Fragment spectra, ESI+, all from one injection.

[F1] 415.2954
57.071 100 [C4H9+], 59.061 55 [C2H7N2+], 74.097 999 [C4H12N+], 75.100 53, 173.096 76 [C12H13O+], 204.164 53, 253.195 69 [C19H25+], 315.206 54 [C19H27N2O2+], 357.253 660 [C22H33N2O2+ loss of C3H6O], 358.257 132
ID: Tentative composition C25H39N2O3+. This ion alone may not settle the call. (p = 0.75). Eluted at 365 s.

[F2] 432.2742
60.045 274 [C2H6NO+], 74.097 487 [C4H12N+], 81.070 146 [C6H9+], 95.086 161 [C7H11+], 109.101 153 [C8H13+], 121.101 129, 123.117 245, 131.085 150, 133.101 212, 145.101 146, 147.117 293, 159.117 237, 161.132 538 [C12H17+], 173.132 375, 185.133 127 [C14H17+], 187.148 143 [C14H19+], 199.148 151 [C15H19+], 213.164 346 [C16H21+], 265.143 151 [C15H21O4+], 269.226 999 [C20H29+], 270.229 253, 373.237 337 [C23H33O4+ loss of C2H5NO]
ID: Tentative composition C25H38NO5+. This ion alone may not settle the call. (p = 0.57). Eluted at 368 s.

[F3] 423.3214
57.070 101 [C4H9+], 60.045 50 [C2H6NO+], 74.097 999 [C4H12N+], 95.086 59 [C7H11+], 101.071 115 [C4H9N2O+], 109.101 52 [C8H13+], 135.117 42, 191.179 199 [C14H23+], 405.310 86, 423.319 101 [C24H43N2O4+ (precursor)]
ID: Tentative composition C24H43N2O4+. This ion alone may not settle the call. (p = 0.81). Eluted at 369 s.

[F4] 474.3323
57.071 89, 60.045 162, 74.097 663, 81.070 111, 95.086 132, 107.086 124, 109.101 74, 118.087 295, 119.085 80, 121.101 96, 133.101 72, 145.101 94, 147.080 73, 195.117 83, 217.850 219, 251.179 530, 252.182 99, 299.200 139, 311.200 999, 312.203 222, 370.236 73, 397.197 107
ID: Low-mass fragments fit 119.085 C9H11+, 118.087 C5H12NO2+, 109.101 C8H13+, 107.086 C8H11+, 95.086 C7H11+, 81.070 C6H9+. Eluted at 374 s.

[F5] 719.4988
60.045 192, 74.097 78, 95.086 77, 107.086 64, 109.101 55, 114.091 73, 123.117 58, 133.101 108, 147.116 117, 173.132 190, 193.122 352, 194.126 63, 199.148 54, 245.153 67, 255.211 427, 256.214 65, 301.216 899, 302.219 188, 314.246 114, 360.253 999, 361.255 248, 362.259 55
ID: Possibly a dimer of the ion at 360.253. Low-mass fragments fit 114.091 C6H12NO+, 109.101 C8H13+, 107.086 C8H11+, 95.086 C7H11+. Eluted at 375 s.

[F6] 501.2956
60.045 50 [C2H6NO+], 74.097 112 [C4H12N+], 81.071 52 [C6H9+], 83.086 53 [C6H11+], 95.086 222 [C7H11+], 109.101 77 [C8H13+], 157.101 276 [C12H13+], 169.101 102 [C13H13+], 171.117 290 [C13H15+], 181.101 55 [C14H13+], 183.117 100 [C14H15+], 195.117 999 [C15H15+], 196.120 167, 197.134 50, 209.132 188 [C16H17+], 223.148 144 [C17H19+], 251.179 97 [C19H23+], 265.195 916 [C20H25+], 266.198 229, 283.205 145 [C20H27O+], 311.200 70 [C21H27O2+], 383.221 102 [C24H31O4+]
ID: Tentative composition C28H41N2O6+. This ion alone may not settle the call. (p = 0.69). Eluted at 377 s.

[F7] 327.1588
59.050 450 [C3H7O+], 60.045 277, 74.097 999, 81.070 361 [C6H9+], 95.086 518 [C7H11+], 105.070 311 [C8H9+], 107.086 408 [C8H11+], 109.102 376 [C8H13+], 119.086 399 [C9H11+], 121.101 285, 133.101 452, 147.080 291 [C10H11O+], 161.060 614 [C10H9O2+], 161.096 571 [C11H13O+], 187.112 303 [C13H15O+], 223.112 439 [C16H15O+], 269.189 650, 271.205 869, 271.242 313, 281.153 979 [C19H21O2+ loss of CH2O2], 283.168 399, 299.164 998 [C19H23O3+ loss of CO]
ID: The ion is C20H23O4+. (p = 0.98). Eluted at 379 s.

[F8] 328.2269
60.045 229 [C2H6NO+], 74.097 304 [C4H12N+], 81.070 176 [C6H9+], 107.086 257 [C8H11+], 109.101 273 [C8H13+], 147.081 230 [C10H11O+], 161.060 233 [C10H9O2+], 161.096 186 [C11H13O+], 187.112 270 [C13H15O+], 201.091 331 [C13H13O2+], 203.106 771 [C13H15O2+], 209.132 209 [C16H17+], 217.847 238, 227.107 220 [C15H15O2+], 251.180 261 [C19H23+ loss of C2H7NO2], 254.166 368 [C18H22O+•], 267.173 169, 269.190 999 [C19H25O+ loss of C2H5NO], 270.192 254, 283.169 175 [C19H23O2+ loss of C2H7N], 285.184 295, 328.226 288 [C21H30NO2+ (precursor)]
ID: Tentative composition C21H30NO2+. Possibly formed in the source. (p = 0.66). Eluted at 389 s.

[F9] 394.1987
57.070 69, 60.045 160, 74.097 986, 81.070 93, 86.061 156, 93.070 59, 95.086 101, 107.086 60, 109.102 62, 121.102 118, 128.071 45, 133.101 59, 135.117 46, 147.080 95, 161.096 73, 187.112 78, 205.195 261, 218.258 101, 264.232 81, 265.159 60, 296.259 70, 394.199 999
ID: Low-mass fragments fit 147.080 C10H11O+, 109.102 C8H13+, 107.086 C8H11+, 95.086 C7H11+, 93.070 C7H9+, 86.061 C4H8NO+, 81.070 C6H9+. Eluted at 391 s.

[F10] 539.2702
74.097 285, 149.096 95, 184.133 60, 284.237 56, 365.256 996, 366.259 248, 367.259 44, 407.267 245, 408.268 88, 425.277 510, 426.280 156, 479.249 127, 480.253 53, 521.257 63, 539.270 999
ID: Precursor loses C2H4O2 to 479.249. Low-mass fragments fit 149.096 C10H13O+. Eluted at 394 s.

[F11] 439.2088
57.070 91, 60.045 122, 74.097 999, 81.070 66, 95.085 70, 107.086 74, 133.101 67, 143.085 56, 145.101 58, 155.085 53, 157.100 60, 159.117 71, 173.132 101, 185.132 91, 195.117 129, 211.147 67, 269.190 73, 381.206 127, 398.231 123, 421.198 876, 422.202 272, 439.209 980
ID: Ion C24H32NaO6+, likely [M+Na]+ of C24H32O6; structure open. Eluted at 397 s.

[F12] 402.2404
57.070 150 [C4H9+], 60.045 136 [C2H6NO+], 74.097 999 [C4H12N+], 81.070 208 [C6H9+], 93.070 102 [C7H9+], 95.086 114 [C7H11+], 105.069 66 [C8H9+], 107.086 96 [C8H11+], 109.101 104 [C8H13+], 121.101 106, 123.116 205, 133.102 75, 135.116 75, 145.064 63 [C10H9O+], 147.080 82 [C10H11O+], 159.116 85, 163.075 60 [C10H11O2+], 267.174 61 [C19H23O+], 285.186 96, 344.255 82, 373.092 185, 402.241 286 [C22H37KNO3+ (precursor)]
ID: Tentative composition C22H37KNO3+. This ion alone may not settle the call. (p = 0.57). Eluted at 400 s.

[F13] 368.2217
74.097 197 [C4H12N+], 95.086 30 [C7H11+], 107.086 50 [C8H11+], 147.080 71 [C10H11O+], 161.096 134 [C11H13O+], 185.096 44 [C13H13O+], 197.132 33 [C15H17+], 209.133 32 [C16H17+], 211.111 36 [C15H15O+], 251.179 133 [C19H23+], 252.150 49 [C18H20O+•], 252.182 31, 267.174 122 [C19H23O+], 287.201 41 [C19H27O2+ loss of C4H3NO], 310.216 30 [C21H28NO+ loss of C2H2O2], 327.195 144 [C21H27O3+ loss of C2H3N], 328.195 36, 329.211 56 [C21H29O3+ loss of C2HN], 351.195 106 [C23H27O3+ loss of NH3], 352.199 32, 353.210 60, 368.222 999 [C23H30NO3+ (precursor)]
ID: Tentative composition C23H30NO3+. (p = 0.84). Eluted at 401 s.

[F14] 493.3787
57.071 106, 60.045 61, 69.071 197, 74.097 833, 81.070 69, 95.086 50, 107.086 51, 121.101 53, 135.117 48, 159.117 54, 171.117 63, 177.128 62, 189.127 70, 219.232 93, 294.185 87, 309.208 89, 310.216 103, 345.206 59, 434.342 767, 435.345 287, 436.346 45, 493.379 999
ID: Low-mass fragments fit 171.117 C13H15+, 107.086 C8H11+, 95.086 C7H11+, 81.070 C6H9+. Eluted at 406 s.

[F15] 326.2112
60.045 56 [C2H6NO+], 74.097 339 [C4H12N+], 81.070 47 [C6H9+], 95.086 71 [C7H11+], 107.086 57 [C8H11+], 121.101 50, 133.101 55, 147.081 54 [C10H11O+], 171.080 55 [C12H11O+], 175.111 45 [C12H15O+], 185.096 60 [C13H13O+], 197.133 51 [C15H17+], 211.112 264 [C15H15O+], 212.116 51, 213.128 65 [C15H17O+], 227.143 121 [C16H19O+ loss of C5H9NO], 252.152 94, 267.174 999 [C19H23O+ loss of C2H5NO], 267.209 68, 268.178 227, 269.190 321 [C19H25O+ loss of C2H3NO], 273.184 52 [C18H25O2+ loss of C3H3N]
ID: Tentative composition C21H28NO2+. (p = 0.79). Eluted at 409 s.

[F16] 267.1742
69.070 130 [C5H9+], 74.097 98, 81.070 109 [C6H9+], 95.086 156 [C7H11+], 107.086 91 [C8H11+], 109.101 100 [C8H13+], 147.117 83, 155.085 72 [C12H11+], 169.101 84 [C13H13+ loss of C6H10O], 171.081 93 [C12H11O+ loss of C7H12], 171.116 80 [C13H15+ loss of C6H8O], 183.117 121 [C14H15+ loss of C5H8O], 185.096 106 [C13H13O+ loss of C6H10], 185.132 84 [C14H17+ loss of C5H6O], 195.117 88 [C15H15+ loss of C4H8O], 197.132 110 [C15H17+ loss of C4H6O], 209.132 73 [C16H17+ loss of C3H6O], 211.112 900 [C15H15O+ loss of C4H8], 212.116 171, 225.127 90 [C16H17O+ loss of C3H6], 252.150 380 [C18H20O+•], 267.174 999 [C19H23O+ (precursor)]
ID: Tentative composition C19H23O+. (p = 0.90). Eluted at 410 s.
Possible structures (probability): Methyltrienolone, CC1(O)CCC2C3CCC4=CC(=O)CCC4=C3C=CC21C as [M+H-H2O]+ 0.30; CC1(O)CCC2C3CCC4=CCC(=O)CC4=C3C=CC21C as [M+H-H2O]+ 0.05; C=C(C)C1CC=C(C)C(c2cccc3c2OCC=C3)C1 as [M+H]+ 0.05; other 0.60

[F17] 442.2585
60.045 205 [C2H6NO+], 74.097 960 [C4H12N+], 81.070 172 [C6H9+], 95.086 251 [C7H11+], 131.085 131, 147.080 133 [C10H11O+], 155.085 347 [C12H11+], 159.116 195, 171.117 319 [C13H15+], 173.133 164, 181.101 205 [C14H13+], 183.117 175 [C14H15+], 185.132 170 [C14H17+], 197.132 407 [C15H17+], 211.148 178 [C16H19+], 223.148 481 [C17H19+], 225.163 284 [C17H21+], 251.179 137 [C19H23+], 265.195 999 [C20H25+], 266.197 284, 267.210 392, 313.179 144 [C20H25O3+]
ID: Tentative composition C26H36NO5+. (p = 0.52). Eluted at 411 s.

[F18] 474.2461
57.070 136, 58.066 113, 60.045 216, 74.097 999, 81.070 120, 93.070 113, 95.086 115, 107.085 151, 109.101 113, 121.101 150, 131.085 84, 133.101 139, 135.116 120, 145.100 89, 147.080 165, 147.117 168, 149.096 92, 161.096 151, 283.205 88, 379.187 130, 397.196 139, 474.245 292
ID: Low-mass fragments fit 149.096 C10H13O+, 109.101 C8H13+, 107.085 C8H11+, 95.086 C7H11+, 93.070 C7H9+, 81.070 C6H9+, 58.066 C3H8N+. Eluted at 412 s.

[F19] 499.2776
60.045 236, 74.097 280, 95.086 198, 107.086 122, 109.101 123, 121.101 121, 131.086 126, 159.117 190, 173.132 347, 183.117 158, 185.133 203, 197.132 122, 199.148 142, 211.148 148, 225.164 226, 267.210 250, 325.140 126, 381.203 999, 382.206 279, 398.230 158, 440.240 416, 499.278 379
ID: Low-mass fragments fit 109.101 C8H13+, 107.086 C8H11+, 95.086 C7H11+. Eluted at 415 s.

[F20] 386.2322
60.045 52, 74.097 145, 95.086 45 [C7H11+], 157.101 51 [C12H13+], 159.080 610 [C11H11O+], 160.084 77, 185.096 598 [C13H13O+], 186.099 85, 211.112 89 [C15H15O+], 252.151 60, 267.174 247 [C19H23O+], 268.177 58, 269.190 58 [C19H25O+], 326.245 44, 327.195 999 [C21H27O3+ loss of C2H5NO], 328.198 267, 329.208 58
ID: Tentative composition C23H32NO4+. (p = 0.65). Eluted at 419 s.

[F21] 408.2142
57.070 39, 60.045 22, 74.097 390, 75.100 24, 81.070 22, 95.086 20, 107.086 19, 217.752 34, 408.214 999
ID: Low-mass fragments fit 95.086 C7H11+, 81.070 C6H9+, 60.045 C2H6NO+. Eluted at 419 s.

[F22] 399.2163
74.097 122, 129.070 41 [C10H9+], 185.096 999 [C13H13O+], 186.099 158, 199.112 57 [C14H15O+], 281.189 68 [C20H25O+]
ID: Ion C24H31O5+, likely [M+H]+ of C24H30O5; structure open. (p = 0.73). Eluted at 424 s.
Possible structures (probability): C=C(C)c1ccc2c(c1)C(=O)CC1C(C)(COC(=O)CCC(=O)O)CCCC21C as [M+H]+ (in silico) 0.11; Abiesadine r, CC(C)(O)c1ccc2c(c1)C(=O)CC1C(C)(COC(=O)CCC(=O)O)CCCC21C as [M+H-H2O]+ 0.10; CC(=O)c1ccc2c(c1)C=CC1C(C)(CCOC(=O)CCC(=O)O)CCCC21C as [M+H]+ (in silico) 0.03; other 0.76

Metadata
Source given for the study: environmental samples
Acquired on: Q Exactive HF
Preparation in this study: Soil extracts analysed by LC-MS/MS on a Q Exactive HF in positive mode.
Material: forest soil
Method: positive mode LC-MS/MS, Q Exactive HF
Setting: forest
Data set: Tuebingen Forest Soil Meta-Metabolome
MassIVE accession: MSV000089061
